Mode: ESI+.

Spectrum(spectrum_id="F1", selected_ion_mz=449.0901, precursor_charge="1+", mz=[84.0444, 106.0499, 126.0551, 212.0289, 225.0371, 229.0320, 243.0475, 285.0575, 299.0733, 359.0586, 375.0536, 389.0688, 431.0805, 449.0902], height=[2, 4, 3, 2, 2, 11, 17, 4, 1, 1, 5, 11, 4, 100], annotation=["", "", "", "", "C8H10NaO6+", "C7H10NaO7+", "C8H12NaO7+", "C10H14NaO8+", "C11H16NaO8+", "C12H16NaO11+ (loss of C3H6O3)", "C12H16NaO12+ (loss of C3H6O2)", "C13H18NaO12+ (loss of C2H4O2)", "C15H20NaO13+ (loss of H2O)", "C15H22NaO14+ precursor"])
Interpretation: Tentative composition C15H22NaO14+. tR 79 s.

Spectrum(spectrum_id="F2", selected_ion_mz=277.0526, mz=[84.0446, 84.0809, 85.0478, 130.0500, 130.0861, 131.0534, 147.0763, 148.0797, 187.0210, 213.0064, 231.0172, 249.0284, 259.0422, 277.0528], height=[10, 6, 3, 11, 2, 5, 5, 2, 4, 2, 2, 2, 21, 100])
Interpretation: Losses from the precursor: H2O to 259.0422. By mass alone: 130.0500 C5H8NO3+, 84.0446 C4H6NO+. Commonly read as 84.0446 (glutamate or glutamine fragment), though other structures fit. tR 94 s.

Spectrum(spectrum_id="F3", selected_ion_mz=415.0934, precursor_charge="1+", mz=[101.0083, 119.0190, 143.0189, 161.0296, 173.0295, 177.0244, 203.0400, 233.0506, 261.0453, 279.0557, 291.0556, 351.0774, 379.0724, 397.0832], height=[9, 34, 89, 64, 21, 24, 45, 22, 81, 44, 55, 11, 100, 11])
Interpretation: Losses from the precursor: H2O to 397.0832, 2 H2O to 379.0724, CH2O2 + H2O to 351.0774. Ranked ion formulas (unconfirmed): C18H18F3N2O4S+ (score 0.87, explains 94%). The first would be C18H17F3N2O4S as [M+H]+. Under C18H18F3N2O4S+: assigned ions: 397.0832 C18H16F3N2O3S+, 379.0724 C18H14F3N2O2S+, 351.0774 C17H14F3N2OS+, 279.0557 C16H8FN2O2+. tR 91 s.

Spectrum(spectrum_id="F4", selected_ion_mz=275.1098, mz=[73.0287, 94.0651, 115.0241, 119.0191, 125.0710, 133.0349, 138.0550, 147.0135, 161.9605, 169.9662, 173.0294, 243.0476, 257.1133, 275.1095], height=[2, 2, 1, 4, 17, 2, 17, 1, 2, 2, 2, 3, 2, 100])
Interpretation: Tentative composition C10H20NaO7+. This ion alone may not settle the call. tR 84 s.

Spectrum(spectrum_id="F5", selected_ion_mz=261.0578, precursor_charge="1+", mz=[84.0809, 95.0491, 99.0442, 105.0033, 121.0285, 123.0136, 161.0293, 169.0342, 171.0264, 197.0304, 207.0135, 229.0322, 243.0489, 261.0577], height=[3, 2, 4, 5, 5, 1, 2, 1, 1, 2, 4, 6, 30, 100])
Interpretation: Losses from the precursor: CH4O to 229.0322. By mass alone: 99.0442 C5H7O2+, 95.0491 C6H7O+. tR 97 s.

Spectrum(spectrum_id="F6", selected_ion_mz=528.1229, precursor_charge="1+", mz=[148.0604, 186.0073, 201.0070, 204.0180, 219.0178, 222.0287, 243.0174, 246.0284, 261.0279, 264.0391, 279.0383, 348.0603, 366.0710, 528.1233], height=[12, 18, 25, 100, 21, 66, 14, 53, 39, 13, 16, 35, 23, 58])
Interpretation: Losses from the precursor: C6H10O5 to 366.0710, C6H12O6 to 348.0603, C12H20O10 to 204.0180. tR 85 s.

Spectrum(spectrum_id="F7", selected_ion_mz=260.0740, mz=[84.0809, 86.0967, 101.1073, 112.0369, 129.1024, 130.0863, 147.1127, 170.0425, 171.0265, 189.0358, 242.0640, 243.1705, 260.0739], height=[48, 2, 2, 9, 7, 2, 4, 2, 8, 2, 5, 6, 100], annotation=["C5H10N+", "", "", "C3H7NNaO2+", "", "", "", "", "C5H8NaO5+ (loss of C3H7NO2)", "", "C8H13NNaO6+ (loss of H2O)", "", "C8H15NNaO7+ precursor"])
Interpretation: Ion C8H15NNaO7+, likely [M+Na]+ of C8H15NO7; structure open. Likely class: Carboxylic acids and derivatives. tR 100 s.
Ranked candidates for C8H15NO7 [M+Na]+: CC(NC(=O)C(O)C(O)C(O)CO)C(=O)O (in silico), p=17%; not listed, p=83%

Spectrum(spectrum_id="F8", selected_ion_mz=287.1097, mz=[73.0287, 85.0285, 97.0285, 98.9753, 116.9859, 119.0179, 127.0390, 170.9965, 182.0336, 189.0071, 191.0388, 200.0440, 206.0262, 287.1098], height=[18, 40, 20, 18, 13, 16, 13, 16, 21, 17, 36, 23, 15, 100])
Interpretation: By mass alone: 97.0285 C5H5O2+, 85.0285 C4H5O2+, 73.0287 C3H5O2+. tR 83 s.

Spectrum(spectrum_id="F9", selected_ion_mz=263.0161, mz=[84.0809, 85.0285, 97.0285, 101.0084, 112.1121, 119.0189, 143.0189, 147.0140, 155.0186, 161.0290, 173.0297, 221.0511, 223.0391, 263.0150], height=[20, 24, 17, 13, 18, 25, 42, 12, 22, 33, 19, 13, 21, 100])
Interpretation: By mass alone: 97.0285 C5H5O2+, 85.0285 C4H5O2+. tR 80 s.

Spectrum(spectrum_id="F10", selected_ion_mz=231.0975, precursor_charge="1+", mz=[70.0654, 88.0393, 116.0706, 125.0709, 168.0655, 171.0765, 185.0920, 195.0762, 196.0605, 213.0870, 214.0708, 231.0993], height=[36, 35, 100, 13, 4, 27, 4, 4, 71, 15, 5, 4], annotation=["C4H8N+", "C3H6NO2+", "C5H10NO2+", "C6H9N2O+", "", "C7H11N2O3+ (loss of C2H4O2)", "C8H13N2O3+ (loss of CH2O2)", "C9H11N2O3+ (loss of 2 H2O)", "C9H10NO4+ (loss of H2O + NH3)", "C9H13N2O4+ (loss of H2O)", "C9H12NO5+ (loss of NH3)", "C9H15N2O5+ precursor"])
Interpretation: Likely Aspartyl-proline, NC(CC(=O)O)C(=O)N1CCCC1C(=O)O or a close isomer (C9H14N2O5, [M+H]+). Likely class: Carboxylic acids and derivatives. tR 102 s.
Ranked candidates for C9H14N2O5 [M+H]+: Aspartyl-proline, NC(CC(=O)O)C(=O)N1CCCC1C(=O)O, p=71%; not listed, p=29%

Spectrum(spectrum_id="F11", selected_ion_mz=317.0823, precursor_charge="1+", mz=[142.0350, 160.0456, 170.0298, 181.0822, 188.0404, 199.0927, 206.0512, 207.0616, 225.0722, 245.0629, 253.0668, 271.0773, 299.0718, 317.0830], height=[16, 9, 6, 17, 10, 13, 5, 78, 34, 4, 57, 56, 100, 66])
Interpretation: Losses from the precursor: H2O to 299.0718, CH2O2 to 271.0773, CH2O2 + H2O to 253.0668, C5H7NO3 to 188.0404. tR 85 s.

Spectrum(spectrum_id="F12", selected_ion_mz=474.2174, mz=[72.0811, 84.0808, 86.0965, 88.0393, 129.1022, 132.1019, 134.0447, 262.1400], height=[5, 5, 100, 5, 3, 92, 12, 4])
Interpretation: By mass alone: 132.1019 C6H14NO2+, 88.0393 C3H6NO2+, 86.0965 C5H12N+. Commonly read as 86.0965 (leucine or isoleucine immonium), though other structures fit. tR 75 s.

Spectrum(spectrum_id="F13", selected_ion_mz=638.2133, precursor_charge="1+", mz=[74.0239, 85.0285, 88.0394, 91.0390, 97.0284, 99.0441, 109.0284, 116.0342, 127.0390, 134.0448, 145.0496, 163.0602, 325.1128, 447.3474], height=[22, 79, 33, 6, 28, 6, 6, 19, 69, 100, 65, 21, 8, 4], annotation=["", "C4H5O2+", "", "C3H7O3+", "C5H5O2+", "C5H7O2+", "C6H5O2+", "", "C6H7O3+", "", "C6H9O4+", "C6H11O5+", "C12H21O10+", ""])
Interpretation: Tentative composition C22H40NO20+. tR 73 s.

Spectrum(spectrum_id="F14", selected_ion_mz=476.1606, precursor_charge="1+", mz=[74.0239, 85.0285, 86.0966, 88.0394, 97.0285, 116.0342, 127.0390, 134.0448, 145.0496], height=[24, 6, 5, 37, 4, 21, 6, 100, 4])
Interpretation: By mass alone: 127.0390 C6H7O3+, 116.0342 C4H6NO3+, 88.0394 C3H6NO2+, 86.0966 C5H12N+, 85.0285 C4H5O2+, 74.0239 C2H4NO2+. Ranked ion formulas (unconfirmed): C29H22N3O4+ (score 0.11, explains 95%). tR 74 s.

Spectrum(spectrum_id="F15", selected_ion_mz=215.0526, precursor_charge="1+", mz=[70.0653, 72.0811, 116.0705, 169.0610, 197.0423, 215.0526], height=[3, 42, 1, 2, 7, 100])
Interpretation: Ion C7H12NaO6+, likely [M+Na]+ of C7H12O6; structure open. tR 101 s.

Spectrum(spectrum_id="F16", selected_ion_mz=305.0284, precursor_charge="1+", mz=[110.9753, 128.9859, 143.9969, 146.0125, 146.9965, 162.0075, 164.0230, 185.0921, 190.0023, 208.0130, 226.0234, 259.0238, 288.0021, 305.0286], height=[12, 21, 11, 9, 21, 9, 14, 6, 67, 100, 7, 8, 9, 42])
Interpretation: Reads as metal adduct ion. tR 87 s.

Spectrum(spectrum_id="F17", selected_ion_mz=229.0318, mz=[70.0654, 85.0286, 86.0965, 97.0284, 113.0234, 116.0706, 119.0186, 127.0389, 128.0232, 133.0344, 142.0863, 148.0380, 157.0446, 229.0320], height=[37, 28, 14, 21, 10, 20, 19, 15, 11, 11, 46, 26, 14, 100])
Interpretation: By mass alone: 127.0389 C6H7O3+, 113.0234 C5H5O3+, 97.0284 C5H5O2+, 85.0286 C4H5O2+. tR 82 s.

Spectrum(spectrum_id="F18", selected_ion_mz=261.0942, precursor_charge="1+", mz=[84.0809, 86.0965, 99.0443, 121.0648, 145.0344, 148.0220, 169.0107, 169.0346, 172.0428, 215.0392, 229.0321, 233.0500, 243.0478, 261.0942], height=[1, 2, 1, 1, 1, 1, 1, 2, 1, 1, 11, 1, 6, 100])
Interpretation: By mass alone: 121.0648 C8H9O+, 99.0443 C5H7O2+, 86.0965 C5H12N+, 84.0809 C5H10N+. Commonly read as 86.0965 (leucine or isoleucine immonium), though other structures fit. tR 77 s.

Spectrum(spectrum_id="F19", selected_ion_mz=229.1546, precursor_charge="1+", mz=[70.0654, 84.0810, 114.0549, 114.0915, 116.0706, 124.0757, 142.0863, 170.0809, 229.1547], height=[14, 1, 2, 1, 1, 2, 24, 2, 100], annotation=["C4H8N+", "", "C5H8NO2+", "C6H12NO+", "", "C7H10NO+", "C7H12NO2+ (loss of C4H9NO)", "C8H12NO3+ (loss of C3H9N)", "C11H21N2O3+ precursor"])
Interpretation: [M]+ of C11H21N2O3; best candidate, uncertain: Tmap, CC(C(=O)N1CCCC1C(=O)[O-])[N+](C)(C)C. Likely class: Carboxylic acids and derivatives. tR 74 s.
Ranked candidates for C11H20N2O3 [M]+: Tmap, CC(C(=O)N1CCCC1C(=O)[O-])[N+](C)(C)C, p=69%; not listed, p=31%

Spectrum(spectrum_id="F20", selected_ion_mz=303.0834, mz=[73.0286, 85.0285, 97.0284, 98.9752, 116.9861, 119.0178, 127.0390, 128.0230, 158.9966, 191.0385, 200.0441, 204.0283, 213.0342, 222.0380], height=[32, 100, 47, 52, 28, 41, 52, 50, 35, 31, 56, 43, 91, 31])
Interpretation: By mass alone: 127.0390 C6H7O3+, 97.0284 C5H5O2+, 85.0285 C4H5O2+, 73.0286 C3H5O2+. tR 82 s.

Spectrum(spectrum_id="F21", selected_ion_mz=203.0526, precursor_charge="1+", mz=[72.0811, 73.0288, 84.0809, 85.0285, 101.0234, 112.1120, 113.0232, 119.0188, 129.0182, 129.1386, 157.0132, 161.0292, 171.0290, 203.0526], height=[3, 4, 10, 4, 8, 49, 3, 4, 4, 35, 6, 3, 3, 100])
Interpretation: By mass alone: 157.0132 C6H5O5+, 129.0182 C5H5O4+, 73.0288 C3H5O2+. tR 81 s.

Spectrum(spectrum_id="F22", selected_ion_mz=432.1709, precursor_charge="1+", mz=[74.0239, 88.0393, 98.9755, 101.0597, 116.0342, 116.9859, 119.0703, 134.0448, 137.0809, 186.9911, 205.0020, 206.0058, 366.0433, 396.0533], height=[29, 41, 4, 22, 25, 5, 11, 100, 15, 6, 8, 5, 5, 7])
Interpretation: By mass alone: 137.0809 C5H13O4+, 119.0703 C5H11O3+, 116.0342 C4H6NO3+, 101.0597 C5H9O2+, 88.0393 C3H6NO2+, 74.0239 C2H4NO2+. tR 88 s.

Spectrum(spectrum_id="F23", selected_ion_mz=332.1336, precursor_charge="1+", mz=[85.0285, 106.0651, 108.0808, 124.0757, 134.0600, 136.0757, 152.0707, 170.0812, 314.1228, 332.1337], height=[6, 4, 100, 11, 8, 17, 74, 8, 44, 55], annotation=["C4H5O2+", "", "C7H10N+", "C7H10NO+", "C8H8NO+", "C8H10NO+", "C8H10NO2+", "C8H12NO3+", "C14H20NO7+ (loss of H2O)", "C14H22NO8+ precursor"])
Interpretation: [M+H]+ of C14H21NO8; a weak lead is Pyridoxine + O-Hex, Cc1ncc(COC2OC(CO)C(O)C(O)C2O)c(CO)c1O or something close to it. Likely class: Pyridines and derivatives. tR 101 s.
Ranked candidates for C14H21NO8 [M+H]+: Pyridoxine + O-Hex, Cc1ncc(COC2OC(CO)C(O)C(O)C2O)c(CO)c1O, p=24%; Cc1ncc(COCC2OC(O)C(O)C(O)C2O)c(CO)c1O, p=6%; Cc1ncc(COC2(CO)OC(CO)C(O)C2O)c(CO)c1O, p=4%; not listed, p=66%

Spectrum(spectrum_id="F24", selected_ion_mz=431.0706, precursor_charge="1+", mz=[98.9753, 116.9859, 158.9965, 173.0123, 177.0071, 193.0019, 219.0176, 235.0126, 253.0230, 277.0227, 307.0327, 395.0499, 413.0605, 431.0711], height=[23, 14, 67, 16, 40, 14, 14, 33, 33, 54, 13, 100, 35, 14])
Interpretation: Losses from the precursor: H2O to 413.0605, 2 H2O to 395.0499. tR 92 s.

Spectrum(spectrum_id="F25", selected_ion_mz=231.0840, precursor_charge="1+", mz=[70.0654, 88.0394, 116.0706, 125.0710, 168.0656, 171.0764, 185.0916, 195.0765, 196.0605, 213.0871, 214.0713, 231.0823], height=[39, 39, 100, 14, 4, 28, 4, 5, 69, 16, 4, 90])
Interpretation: By mass alone: 171.0764 C7H11N2O3+, 125.0710 C6H9N2O+, 88.0394 C3H6NO2+, 70.0654 C4H8N+. Commonly read as 70.0654 (proline immonium), though other structures fit. tR 98 s.

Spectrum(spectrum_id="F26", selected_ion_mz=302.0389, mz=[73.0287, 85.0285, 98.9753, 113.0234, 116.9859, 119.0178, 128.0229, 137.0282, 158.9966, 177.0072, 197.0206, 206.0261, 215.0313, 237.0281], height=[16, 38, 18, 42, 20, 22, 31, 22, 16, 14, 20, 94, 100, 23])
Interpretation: By mass alone: 113.0234 C5H5O3+, 85.0285 C4H5O2+, 73.0287 C3H5O2+. tR 83 s.

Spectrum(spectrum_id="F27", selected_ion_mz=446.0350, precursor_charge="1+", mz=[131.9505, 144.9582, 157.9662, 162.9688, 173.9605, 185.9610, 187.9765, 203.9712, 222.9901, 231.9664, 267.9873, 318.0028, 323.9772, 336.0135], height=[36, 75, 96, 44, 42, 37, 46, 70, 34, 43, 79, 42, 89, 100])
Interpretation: Reads as inorganic or metal-containing ion. tR 91 s.

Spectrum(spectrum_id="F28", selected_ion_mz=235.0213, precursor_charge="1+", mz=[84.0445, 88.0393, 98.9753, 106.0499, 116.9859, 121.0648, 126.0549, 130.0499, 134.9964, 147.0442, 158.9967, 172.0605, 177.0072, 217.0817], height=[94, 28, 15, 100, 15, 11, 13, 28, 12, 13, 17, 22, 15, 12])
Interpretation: Tentative composition C9H8NaO6+. This ion alone may not settle the call. Much of the strong signal is not assigned to this ion. tR 91 s.

Spectrum(spectrum_id="F29", selected_ion_mz=113.0345, mz=[70.0290, 95.0240, 96.0080, 113.0345], height=[31, 3, 25, 100], annotation=["C3H4NO+ (loss of HNCO)", "C4H3N2O+ (loss of H2O)", "C4H2NO2+ (loss of NH3)", "C4H5N2O2+ precursor"])
Interpretation: [M+H]+ of C4H4N2O2, probably Uracil, O=c1cc[nH]c(=O)[nH]1. Likely class: Diazines. tR 76 s.
Ranked candidates for C4H4N2O2 [M+H]+: Uracil, O=c1cc[nH]c(=O)[nH]1, p=80%; not listed, p=20%

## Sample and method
Species: Solanum lycopersicum
Acquired on: Q Exactive
Material: Leaves
Extract: methanol-water (1:1)
Method: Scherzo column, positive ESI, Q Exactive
Data set: Tomato Endophyte Positive Mode
Tags: Tomato, Endophyte
Accession: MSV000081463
